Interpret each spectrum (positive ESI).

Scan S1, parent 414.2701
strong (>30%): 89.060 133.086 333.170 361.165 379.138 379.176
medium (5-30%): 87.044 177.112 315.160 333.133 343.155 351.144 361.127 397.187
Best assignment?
Small ions: 133.086 C6H13O3+, 89.060 C4H9O2+, 87.044 C4H7O2+. Possible markers: 133.086 (polyethylene glycol unit), 89.060 (polyethylene glycol unit). It comes off at 359 s.

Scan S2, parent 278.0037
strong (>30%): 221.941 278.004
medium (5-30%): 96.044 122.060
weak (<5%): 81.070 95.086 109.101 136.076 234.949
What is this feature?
Mass differences fit C4H8 to 221.941. Ranked ion formulas (unconfirmed): C13H9ClNO2S+, score 0.78; C6H10NNaO8P+, score 0.17. Top candidate: [M+H]+ of C13H8ClNO2S. It comes off at 548 s.

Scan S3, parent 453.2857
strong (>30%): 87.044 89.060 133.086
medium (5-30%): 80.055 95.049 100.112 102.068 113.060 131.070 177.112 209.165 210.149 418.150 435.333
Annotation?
Small ions: 133.086 C6H13O3+, 131.070 C6H11O3+, 113.060 C6H9O2+, 100.112 C6H14N+, 95.049 C6H7O+, 89.060 C4H9O2+, 87.044 C4H7O2+. Possible markers: 133.086 (polyethylene glycol unit), 89.060 (polyethylene glycol unit). It comes off at 316 s.

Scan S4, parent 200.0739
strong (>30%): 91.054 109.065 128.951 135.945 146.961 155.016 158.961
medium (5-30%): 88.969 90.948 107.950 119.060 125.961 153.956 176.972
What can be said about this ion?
Ion formula C9H14NO2S+; adduct and structure open. Much of the strong signal is not assigned to this ion. It comes off at 805 s.

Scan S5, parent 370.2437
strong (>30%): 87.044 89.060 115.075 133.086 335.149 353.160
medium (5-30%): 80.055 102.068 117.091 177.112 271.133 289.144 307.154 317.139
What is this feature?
Likely formula C16H32O8 ([M+NH4]+, ion C16H36NO8+). It comes off at 346 s.
Annotated peaks: 177.112 C8H17O4+; 133.086 C6H13O3+; 117.091 C6H13O2+; 115.075 C6H11O2+; 89.060 C4H9O2+; 87.044 C4H7O2+

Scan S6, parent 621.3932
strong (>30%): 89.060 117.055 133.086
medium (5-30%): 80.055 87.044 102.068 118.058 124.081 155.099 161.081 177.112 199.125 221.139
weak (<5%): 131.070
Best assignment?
Small ions: 161.081 C7H13O4+, 133.086 C6H13O3+, 117.055 C5H9O3+, 89.060 C4H9O2+, 87.044 C4H7O2+. Possible markers: 133.086 (polyethylene glycol unit), 89.060 (polyethylene glycol unit). It comes off at 357 s.

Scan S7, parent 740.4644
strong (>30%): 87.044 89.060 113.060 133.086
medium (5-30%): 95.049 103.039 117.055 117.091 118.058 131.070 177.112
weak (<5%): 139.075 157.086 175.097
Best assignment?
[M+NH4]+ of C32H66O17; best candidate, uncertain: HO-PEG16-OH, OCCOCCOCCOCCOCCOCCOCCOCCOCCOCCOCCOCCOCCOCCOCCOCCO. Class: Organooxygen compounds. It comes off at 340 s.
Annotated peaks: 177.112 C8H17O4+; 175.097 C8H15O4+; 157.086 C8H13O3+; 133.086 C6H13O3+; 131.070 C6H11O3+; 117.091 C6H13O2+; 117.055 C5H9O3+; 113.060 C6H9O2+; 103.039 C4H7O3+; 95.049 C6H7O+; 89.060 C4H9O2+; 87.044 C4H7O2+
Structure candidates for C32H66O17 [M+NH4]+, most likely first: HO-PEG16-OH, OCCOCCOCCOCCOCCOCCOCCOCCOCCOCCOCCOCCOCCOCCOCCOCCO: 0.59; CCOC(O)COCCOCCOCCOCCOCCOCCOCCOCCOCCOCCOCCOCCOCCOCCO: 0.05; not listed: 0.36

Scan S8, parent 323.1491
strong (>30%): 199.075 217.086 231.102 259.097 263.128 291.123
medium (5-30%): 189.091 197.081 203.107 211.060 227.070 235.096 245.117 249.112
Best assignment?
Tentatively COC(=O)CCC(C)=CCC1=C(C)C(=O)C(OC)=C(OC)C1=O or a related isomer (C17H22O6, [M+H]+). It comes off at 573 s.
Annotated peaks: 291.123 C16H19O5+ (CH4O lost); 263.128 C15H19O4+ (C2H4O2 lost); 259.097 C15H15O4+ (C2H8O2 lost); 249.112 C14H17O4+ (C3H6O2 lost); 245.117 C15H17O3+ (C2H6O3 lost); 235.096 C13H15O4+ (C4H8O2 lost); 231.102 C14H15O3+ (C3H8O3 lost); 227.070 C14H11O3+ (C3H12O3 lost); 217.086 C13H13O3+; 211.060 C10H11O5+; 203.107 C13H15O2+; 197.081 C10H13O4+; 189.091 C12H13O2+
Structure candidates for C17H22O6 [M+H]+, most likely first: COC(=O)CCC(C)=CCC1=C(C)C(=O)C(OC)=C(OC)C1=O: 0.35; COC(=O)C1CCC(C2=C(C)C(=O)C(OC)=C(OC)C2=O)CC1: 0.03; not listed: 0.62

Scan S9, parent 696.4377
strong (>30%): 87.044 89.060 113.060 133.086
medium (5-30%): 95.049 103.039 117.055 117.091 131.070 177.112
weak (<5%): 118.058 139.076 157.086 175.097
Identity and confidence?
[M+NH4]+ of C30H62O16; best candidate, uncertain: HO-PEG15-OH, OCCOCCOCCOCCOCCOCCOCCOCCOCCOCCOCCOCCOCCOCCOCCO. It comes off at 332 s.
Annotated peaks: 177.112 C8H17O4+; 175.097 C8H15O4+; 157.086 C8H13O3+; 133.086 C6H13O3+; 131.070 C6H11O3+; 117.091 C6H13O2+; 117.055 C5H9O3+; 113.060 C6H9O2+; 103.039 C4H7O3+; 95.049 C6H7O+; 89.060 C4H9O2+; 87.044 C4H7O2+
Structure candidates for C30H62O16 [M+NH4]+, most likely first: HO-PEG15-OH, OCCOCCOCCOCCOCCOCCOCCOCCOCCOCCOCCOCCOCCOCCOCCO: 0.54; COC(COCCOCCOCCOCCOCCOCCOCCOCCOCCOCCOCCOCCOCCO)OC (in silico): 0.03; not listed: 0.43

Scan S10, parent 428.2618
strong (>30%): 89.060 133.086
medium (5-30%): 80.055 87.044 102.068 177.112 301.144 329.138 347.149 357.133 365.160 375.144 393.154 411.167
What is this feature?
Likely formula C20H39NO7 ([M+Na]+, ion C20H39NNaO7+). Another ion of the same compound would help confirm this. It comes off at 322 s.
Annotated peaks: 177.112 C8H17O4+; 133.086 C6H13O3+; 89.060 C4H9O2+; 87.044 C4H7O2+

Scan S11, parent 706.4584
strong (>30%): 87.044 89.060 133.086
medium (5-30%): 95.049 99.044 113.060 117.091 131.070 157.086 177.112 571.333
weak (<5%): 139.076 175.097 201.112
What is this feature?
Ion formula probably C32H68NO15+. It comes off at 405 s.
Annotated peaks: 177.112 C8H17O4+; 175.097 C8H15O4+; 157.086 C8H13O3+; 133.086 C6H13O3+; 131.070 C6H11O3+; 117.091 C6H13O2+; 113.060 C6H9O2+; 99.044 C5H7O2+; 95.049 C6H7O+; 89.060 C4H9O2+; 87.044 C4H7O2+

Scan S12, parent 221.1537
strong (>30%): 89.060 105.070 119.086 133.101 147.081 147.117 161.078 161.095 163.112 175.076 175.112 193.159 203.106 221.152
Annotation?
Likely formula C14H20O2 ([M+H]+, ion C14H21O2+). It comes off at 368 s.
Annotated peaks: 221.152 C14H21O2+ precursor; 193.159 C13H21O+ (CO lost); 175.112 C12H15O+ (C2H6O lost); 163.112 C11H15O+ (C3H6O lost); 161.095 C11H13O+ (C3H8O lost); 147.117 C11H15+ (C3H6O2 lost); 147.081 C10H11O+ (C4H10O lost); 133.101 C10H13+ (C4H8O2 lost); 119.086 C9H11+; 105.070 C8H9+

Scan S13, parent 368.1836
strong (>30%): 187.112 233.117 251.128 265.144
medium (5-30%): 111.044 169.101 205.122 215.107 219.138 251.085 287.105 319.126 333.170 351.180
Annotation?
Probably not a sample metabolite as such: calcium adduct ion, CaC14H31N3O4Na+. It comes off at 483 s.

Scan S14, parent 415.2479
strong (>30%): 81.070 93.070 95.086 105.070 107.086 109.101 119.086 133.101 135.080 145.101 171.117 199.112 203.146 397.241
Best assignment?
Likely formula C25H34O5 ([M+H]+, ion C25H35O5+). It comes off at 502 s.
Annotated peaks: 199.112 C14H15O+; 171.117 C13H15+; 145.101 C11H13+; 135.080 C9H11O+; 133.101 C10H13+; 119.086 C9H11+; 109.101 C8H13+; 107.086 C8H11+; 105.070 C8H9+; 95.086 C7H11+; 93.070 C7H9+; 81.070 C6H9+

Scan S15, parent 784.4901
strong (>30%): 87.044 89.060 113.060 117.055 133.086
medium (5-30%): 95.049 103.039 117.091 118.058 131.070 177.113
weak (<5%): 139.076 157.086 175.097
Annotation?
[M+NH4]+ of C34H70O18; best candidate, uncertain: HO-PEG17-OH, OCCOCCOCCOCCOCCOCCOCCOCCOCCOCCOCCOCCOCCOCCOCCOCCOCCO. It comes off at 347 s.
Annotated peaks: 177.113 C8H17O4+; 175.097 C8H15O4+; 157.086 C8H13O3+; 139.076 C8H11O2+; 133.086 C6H13O3+; 131.070 C6H11O3+; 117.091 C6H13O2+; 117.055 C5H9O3+; 113.060 C6H9O2+; 103.039 C4H7O3+; 95.049 C6H7O+; 89.060 C4H9O2+; 87.044 C4H7O2+
Structure candidates for C34H70O18 [M+NH4]+, most likely first: HO-PEG17-OH, OCCOCCOCCOCCOCCOCCOCCOCCOCCOCCOCCOCCOCCOCCOCCOCCOCCO: 0.58; not listed: 0.42

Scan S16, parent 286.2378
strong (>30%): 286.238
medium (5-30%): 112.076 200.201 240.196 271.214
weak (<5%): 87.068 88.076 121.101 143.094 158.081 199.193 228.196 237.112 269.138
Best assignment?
Ion formula probably C16H32NO3+. It comes off at 446 s.
Annotated peaks: 286.238 C16H32NO3+ precursor; 240.196 C14H26NO2+ (C2H6O lost); 228.196 C13H26NO2+ (C3H6O lost); 200.201 C12H26NO+ (C4H6O2 lost); 158.081 C7H12NO3+; 121.101 C9H13+; 112.076 C6H10NO+; 88.076 C4H10NO+

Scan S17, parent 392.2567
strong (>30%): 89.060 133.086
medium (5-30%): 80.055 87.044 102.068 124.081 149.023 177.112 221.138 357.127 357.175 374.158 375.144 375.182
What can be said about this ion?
Small ions: 133.086 C6H13O3+, 89.060 C4H9O2+, 87.044 C4H7O2+. Possible markers: 133.086 (polyethylene glycol unit), 89.060 (polyethylene glycol unit). It comes off at 353 s.

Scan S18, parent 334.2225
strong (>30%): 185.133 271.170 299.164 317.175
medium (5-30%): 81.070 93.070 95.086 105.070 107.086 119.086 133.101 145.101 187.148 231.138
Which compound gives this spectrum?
Likely formula C16H28O6 ([M+NH4]+, ion C16H32NO6+). This scan alone may not settle the call. It comes off at 566 s.
Annotated peaks: 231.138 C15H19O2+; 187.148 C14H19+; 185.133 C14H17+; 145.101 C11H13+; 133.101 C10H13+; 119.086 C9H11+; 107.086 C8H11+; 105.070 C8H9+; 95.086 C7H11+; 93.070 C7H9+; 81.070 C6H9+

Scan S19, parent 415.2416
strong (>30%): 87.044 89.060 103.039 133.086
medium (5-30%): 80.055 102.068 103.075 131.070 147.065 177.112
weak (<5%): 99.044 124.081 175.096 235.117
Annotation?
Small ions: 147.065 C6H11O4+, 133.086 C6H13O3+, 131.070 C6H11O3+, 103.075 C5H11O2+, 103.039 C4H7O3+, 89.060 C4H9O2+, 87.044 C4H7O2+. Possible markers: 133.086 (polyethylene glycol unit), 89.060 (polyethylene glycol unit). It comes off at 319 s.

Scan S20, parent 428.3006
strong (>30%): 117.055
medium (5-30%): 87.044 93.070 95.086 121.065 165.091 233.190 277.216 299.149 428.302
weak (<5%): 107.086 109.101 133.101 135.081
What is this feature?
Ion formula probably C23H42NO6+. It comes off at 652 s.
Annotated peaks: 428.302 C23H42NO6+ precursor; 299.149 C15H23O6+; 277.216 C18H29O2+; 233.190 C16H25O+; 165.091 C10H13O2+; 135.081 C9H11O+; 133.101 C10H13+; 121.065 C8H9O+; 117.055 C5H9O3+; 109.101 C8H13+; 107.086 C8H11+; 95.086 C7H11+; 93.070 C7H9+; 87.044 C4H7O2+

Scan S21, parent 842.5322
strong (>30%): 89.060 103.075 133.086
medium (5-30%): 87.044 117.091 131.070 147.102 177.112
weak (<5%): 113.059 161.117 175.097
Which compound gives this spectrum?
Likely formula C37H76O19 ([M+NH4]+, ion C37H80NO19+). It comes off at 345 s.
Annotated peaks: 177.112 C8H17O4+; 147.102 C7H15O3+; 133.086 C6H13O3+; 131.070 C6H11O3+; 117.091 C6H13O2+; 103.075 C5H11O2+; 89.060 C4H9O2+; 87.044 C4H7O2+
Structure candidates for C37H76O19 [M+NH4]+, most likely first: COCCOCCOCCOCCOCCOCCOCCOCCOCCOCCOCCOCCOCCOCCOCCOCCOCCOCCO: 0.49; not listed: 0.51

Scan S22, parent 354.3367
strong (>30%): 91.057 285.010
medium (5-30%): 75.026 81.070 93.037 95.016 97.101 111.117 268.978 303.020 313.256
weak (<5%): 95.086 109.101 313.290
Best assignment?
Ion formula C22H44NO2+; adduct and structure open. This scan alone may not settle the call. Much of the strong signal is not assigned to this ion. It comes off at 676 s.

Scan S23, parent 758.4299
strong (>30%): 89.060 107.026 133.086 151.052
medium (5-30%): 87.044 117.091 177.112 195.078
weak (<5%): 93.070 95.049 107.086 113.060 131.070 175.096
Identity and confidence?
Small ions: 133.086 C6H13O3+, 117.091 C6H13O2+, 89.060 C4H9O2+, 87.044 C4H7O2+. Possible markers: 133.086 (polyethylene glycol unit), 89.060 (polyethylene glycol unit). It comes off at 377 s.

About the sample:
Source given for the study: environmental samples
Instrument: Q Exactive
Study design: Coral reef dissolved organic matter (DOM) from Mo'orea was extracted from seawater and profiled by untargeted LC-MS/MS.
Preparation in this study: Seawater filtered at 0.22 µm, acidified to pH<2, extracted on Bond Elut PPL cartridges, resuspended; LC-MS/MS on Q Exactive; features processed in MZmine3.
Method: Q Exactive LC-MS/MS, PPL extract
Material: seawater DOM (PPL extract)
Setting: coral reef, Mo'orea
Dataset: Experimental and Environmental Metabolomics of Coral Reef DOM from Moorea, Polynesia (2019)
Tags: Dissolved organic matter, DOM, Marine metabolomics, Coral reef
